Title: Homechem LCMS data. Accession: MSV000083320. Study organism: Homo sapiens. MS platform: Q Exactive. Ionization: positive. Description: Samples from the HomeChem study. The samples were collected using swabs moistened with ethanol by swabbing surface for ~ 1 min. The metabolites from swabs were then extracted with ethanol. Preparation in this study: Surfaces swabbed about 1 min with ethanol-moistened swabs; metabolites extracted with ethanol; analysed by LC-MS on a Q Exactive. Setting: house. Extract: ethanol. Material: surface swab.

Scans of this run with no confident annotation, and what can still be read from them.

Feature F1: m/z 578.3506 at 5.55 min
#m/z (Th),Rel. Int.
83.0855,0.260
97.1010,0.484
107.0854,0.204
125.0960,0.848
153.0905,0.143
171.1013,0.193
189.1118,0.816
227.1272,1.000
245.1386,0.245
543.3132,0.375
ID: Ion formula probably C28H52NO11+. (p = 0.57).
Fragment ions: 83.0855 = C6H11+; 97.1010 = C7H13+; 107.0854 = C8H11+; 153.0905 = C9H13O2+; 171.1013 = C9H15O3+; 189.1118 = C9H17O4+; 227.1272 = C12H19O4+; 245.1386 = C12H21O5+; 543.3132 = C28H47O10+ (loss of H2O + NH3)

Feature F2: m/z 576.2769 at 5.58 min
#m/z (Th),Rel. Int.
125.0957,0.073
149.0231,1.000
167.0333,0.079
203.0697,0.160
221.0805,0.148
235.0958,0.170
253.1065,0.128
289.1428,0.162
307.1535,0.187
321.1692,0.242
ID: C30H42NO10+; most likely C30H38O10 as [M+NH4]+. No structure assigned. (p = 0.77).
Fragment ions: 149.0231 = C8H5O3+; 167.0333 = C8H7O4+; 203.0697 = C12H11O3+; 221.0805 = C12H13O4+; 235.0958 = C13H15O4+; 253.1065 = C13H17O5+; 289.1428 = C17H21O4+; 307.1535 = C17H23O5+; 321.1692 = C18H25O5+

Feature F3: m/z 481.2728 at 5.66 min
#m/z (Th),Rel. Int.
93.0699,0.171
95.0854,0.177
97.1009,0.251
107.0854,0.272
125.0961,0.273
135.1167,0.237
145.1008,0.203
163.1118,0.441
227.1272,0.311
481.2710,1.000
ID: Low-mass fragments fit 163.1118 C11H15O+, 145.1008 C11H13+, 135.1167 C10H15+, 107.0854 C8H11+, 97.1009 C7H13+, 95.0854 C7H11+, 93.0699 C7H9+.

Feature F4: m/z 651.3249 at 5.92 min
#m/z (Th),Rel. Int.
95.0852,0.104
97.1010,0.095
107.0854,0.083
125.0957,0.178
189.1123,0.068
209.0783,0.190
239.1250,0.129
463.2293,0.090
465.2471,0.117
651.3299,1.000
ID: Low-mass fragments fit 107.0854 C8H11+, 97.1010 C7H13+, 95.0852 C7H11+.

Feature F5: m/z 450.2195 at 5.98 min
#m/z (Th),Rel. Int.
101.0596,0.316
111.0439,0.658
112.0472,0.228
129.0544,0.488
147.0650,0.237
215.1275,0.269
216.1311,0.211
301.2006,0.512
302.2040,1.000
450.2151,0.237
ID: Ion formula probably C24H33O8+. What was isolated is the M+1 isotope of that ion. (p = 0.76)

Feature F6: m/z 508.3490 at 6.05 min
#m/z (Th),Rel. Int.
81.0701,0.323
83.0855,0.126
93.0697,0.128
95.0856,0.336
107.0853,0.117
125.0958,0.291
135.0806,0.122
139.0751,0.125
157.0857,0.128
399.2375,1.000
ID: Low-mass fragments fit 107.0853 C8H11+, 95.0856 C7H11+, 93.0697 C7H9+, 83.0855 C6H11+, 81.0701 C6H9+.

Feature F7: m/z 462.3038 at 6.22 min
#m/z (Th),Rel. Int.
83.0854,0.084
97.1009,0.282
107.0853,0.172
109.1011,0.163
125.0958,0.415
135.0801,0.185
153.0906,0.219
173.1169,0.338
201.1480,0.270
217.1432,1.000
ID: Low-mass fragments fit 109.1011 C8H13+, 107.0853 C8H11+, 97.1009 C7H13+, 83.0854 C6H11+. Ranked ion formulas (unconfirmed): C23H44NO8+ (100% of fragment height).

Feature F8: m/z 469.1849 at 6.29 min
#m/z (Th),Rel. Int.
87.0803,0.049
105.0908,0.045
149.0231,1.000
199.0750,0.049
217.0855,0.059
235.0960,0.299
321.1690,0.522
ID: Ion formula probably C26H29O8+. (p = 0.66).
Fragment ions: 87.0803 = C5H11O+; 105.0908 = C5H13O2+; 149.0231 = C8H5O3+; 199.0750 = C13H11O2+; 217.0855 = C13H13O3+; 235.0960 = C13H15O4+; 321.1690 = C18H25O5+ (loss of C8H4O3)
Possible structures for C26H28O8 [M+H]+ (probability): CC1(C)COC(=O)c2ccccc2C(=O)OCC(C)(C)COC(=O)c2ccccc2C(=O)OC1: 0.45; CC1(C)COC(=O)c2cccc(c2)C(=O)OCC(C)(C)COC(=O)c2cccc(c2)C(=O)OC1: 0.05; other: 0.50

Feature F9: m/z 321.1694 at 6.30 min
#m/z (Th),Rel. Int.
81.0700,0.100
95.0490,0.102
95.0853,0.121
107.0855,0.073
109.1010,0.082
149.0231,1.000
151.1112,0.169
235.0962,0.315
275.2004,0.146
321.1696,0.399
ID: Ion formula probably C18H25O5+. A better scan would help confirm this. (p = 0.60).
Fragment ions: 81.0700 = C6H9+; 95.0490 = C6H7O+; 95.0853 = C7H11+; 107.0855 = C8H11+; 109.1010 = C8H13+; 149.0231 = C8H5O3+ (loss of C10H20O2); 151.1112 = C10H15O+ (loss of C8H10O4); 235.0962 = C13H15O4+ (loss of C5H10O); 321.1696 = precursor

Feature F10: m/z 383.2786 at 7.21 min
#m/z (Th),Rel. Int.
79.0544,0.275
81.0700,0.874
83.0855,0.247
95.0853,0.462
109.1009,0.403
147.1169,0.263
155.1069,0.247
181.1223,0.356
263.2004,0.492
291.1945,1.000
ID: C22H39O5+; most likely C22H38O5 as [M+H]+. No structure assigned. (p = 0.72).
Fragment ions: 79.0544 = C6H7+; 81.0700 = C6H9+; 83.0855 = C6H11+; 95.0853 = C7H11+; 109.1009 = C8H13+; 147.1169 = C11H15+; 155.1069 = C9H15O2+; 181.1223 = C11H17O2+; 263.2004 = C17H27O2+ (loss of C5H12O3)
